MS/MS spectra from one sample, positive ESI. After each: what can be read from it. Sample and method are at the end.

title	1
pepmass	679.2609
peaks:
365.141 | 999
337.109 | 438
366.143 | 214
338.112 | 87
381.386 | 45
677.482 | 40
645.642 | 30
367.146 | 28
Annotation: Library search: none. Formula candidates: C33H43O15+ 0.42. Retention 9.2 min.

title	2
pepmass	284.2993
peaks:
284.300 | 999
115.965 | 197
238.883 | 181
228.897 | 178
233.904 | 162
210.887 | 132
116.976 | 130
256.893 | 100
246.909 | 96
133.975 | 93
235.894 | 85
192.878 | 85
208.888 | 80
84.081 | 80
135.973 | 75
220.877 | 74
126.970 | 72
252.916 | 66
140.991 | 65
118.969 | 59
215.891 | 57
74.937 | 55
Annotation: Likely inorganic or metal-containing ion. This scan alone may not settle the call. Retention 9.3 min.

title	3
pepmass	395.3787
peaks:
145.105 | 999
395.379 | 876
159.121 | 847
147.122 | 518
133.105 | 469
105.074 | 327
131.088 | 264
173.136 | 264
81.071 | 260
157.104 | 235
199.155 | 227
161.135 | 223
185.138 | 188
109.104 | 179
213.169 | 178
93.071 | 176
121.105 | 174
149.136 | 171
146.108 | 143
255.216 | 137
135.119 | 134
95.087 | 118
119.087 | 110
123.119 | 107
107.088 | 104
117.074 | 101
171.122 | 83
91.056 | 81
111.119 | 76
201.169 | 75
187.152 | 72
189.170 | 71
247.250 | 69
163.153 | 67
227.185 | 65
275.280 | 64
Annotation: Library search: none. No confident formula. By mass alone: 135.119 C10H15+, 95.087 C7H11+, 93.071 C7H9+, 81.071 C6H9+. Retention 7.8 min.

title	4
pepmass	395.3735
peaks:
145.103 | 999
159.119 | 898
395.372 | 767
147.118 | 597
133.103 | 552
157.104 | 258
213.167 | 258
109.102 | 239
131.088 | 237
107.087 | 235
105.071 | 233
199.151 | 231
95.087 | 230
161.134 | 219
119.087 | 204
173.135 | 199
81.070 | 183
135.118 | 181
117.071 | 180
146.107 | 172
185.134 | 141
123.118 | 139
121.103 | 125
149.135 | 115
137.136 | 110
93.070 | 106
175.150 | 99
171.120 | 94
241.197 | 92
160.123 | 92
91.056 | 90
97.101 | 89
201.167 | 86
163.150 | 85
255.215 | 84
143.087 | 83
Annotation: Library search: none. No confident formula. By mass alone: 163.150 C12H19+, 135.118 C10H15+, 123.118 C9H15+, 121.103 C9H13+, 109.102 C8H13+, 107.087 C8H11+, 97.101 C7H13+, 95.087 C7H11+. Retention 9.2 min.

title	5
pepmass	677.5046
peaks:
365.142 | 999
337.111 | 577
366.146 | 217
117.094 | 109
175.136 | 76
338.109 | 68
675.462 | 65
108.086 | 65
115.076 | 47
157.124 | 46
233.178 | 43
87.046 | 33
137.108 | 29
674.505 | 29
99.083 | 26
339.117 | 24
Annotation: Ion formula probably C37H70N2NaO7+. This scan alone may not settle the call. Retention 9.0 min.

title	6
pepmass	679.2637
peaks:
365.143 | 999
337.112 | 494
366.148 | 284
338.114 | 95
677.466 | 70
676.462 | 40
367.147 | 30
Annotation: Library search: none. Formula candidates: C33H43O15+ 0.23. Retention 8.7 min.

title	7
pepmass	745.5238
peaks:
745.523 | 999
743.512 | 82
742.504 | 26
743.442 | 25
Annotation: Ion formula probably C38H79KN2O7P+. This ion alone may not settle the call. Retention 8.5 min.

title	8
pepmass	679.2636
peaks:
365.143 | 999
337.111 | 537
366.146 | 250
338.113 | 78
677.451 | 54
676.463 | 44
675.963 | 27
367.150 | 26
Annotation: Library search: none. Formula candidates: C33H43O15+ 0.20. Retention 8.7 min.

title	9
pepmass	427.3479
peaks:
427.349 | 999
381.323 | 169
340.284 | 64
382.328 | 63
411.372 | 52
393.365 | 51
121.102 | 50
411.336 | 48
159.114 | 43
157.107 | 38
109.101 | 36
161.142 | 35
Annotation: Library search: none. No confident formula. By mass alone: 161.142 C6H17N4O+, 121.102 C9H13+. Retention 8.0 min.

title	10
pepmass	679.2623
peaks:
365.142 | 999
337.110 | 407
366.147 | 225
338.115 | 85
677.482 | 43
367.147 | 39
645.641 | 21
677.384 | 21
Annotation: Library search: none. Formula candidates: C33H43O15+ 0.32. Retention 9.3 min.

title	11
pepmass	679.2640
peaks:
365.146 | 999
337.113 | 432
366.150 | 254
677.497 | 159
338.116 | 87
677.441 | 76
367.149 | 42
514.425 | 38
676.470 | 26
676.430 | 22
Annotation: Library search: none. Formula candidates: C33H43O15+ 0.21. Retention 8.2 min.

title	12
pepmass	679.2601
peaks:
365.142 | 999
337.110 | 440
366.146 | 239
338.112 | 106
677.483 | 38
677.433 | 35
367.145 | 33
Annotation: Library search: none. Formula candidates: C33H43O15+ 0.33. Retention 9.3 min.

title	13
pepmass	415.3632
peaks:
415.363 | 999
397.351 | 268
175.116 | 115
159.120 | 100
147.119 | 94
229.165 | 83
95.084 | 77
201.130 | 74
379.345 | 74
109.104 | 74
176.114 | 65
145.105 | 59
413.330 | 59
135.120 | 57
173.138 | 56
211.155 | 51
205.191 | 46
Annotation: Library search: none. No confident formula. Neutral losses: H2O to 397.351, 2 H2O to 379.345. Retention 9.1 min.

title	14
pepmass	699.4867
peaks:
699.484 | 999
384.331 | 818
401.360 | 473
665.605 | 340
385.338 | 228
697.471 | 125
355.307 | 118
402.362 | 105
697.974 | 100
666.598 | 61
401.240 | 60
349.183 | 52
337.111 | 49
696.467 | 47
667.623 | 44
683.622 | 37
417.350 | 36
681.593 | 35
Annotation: A weak lead: PC 30:4, C38H68NO8P, [M+H]+. What was isolated is the M+1 isotope of that ion. Retention 9.1 min.

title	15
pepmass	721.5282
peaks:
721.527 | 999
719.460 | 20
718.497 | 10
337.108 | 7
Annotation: Ion formula probably C40H74NaO9+. This ion alone may not settle the call. Retention 7.7 min.

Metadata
Species: Homo sapiens
Instrument: maXis
Preparation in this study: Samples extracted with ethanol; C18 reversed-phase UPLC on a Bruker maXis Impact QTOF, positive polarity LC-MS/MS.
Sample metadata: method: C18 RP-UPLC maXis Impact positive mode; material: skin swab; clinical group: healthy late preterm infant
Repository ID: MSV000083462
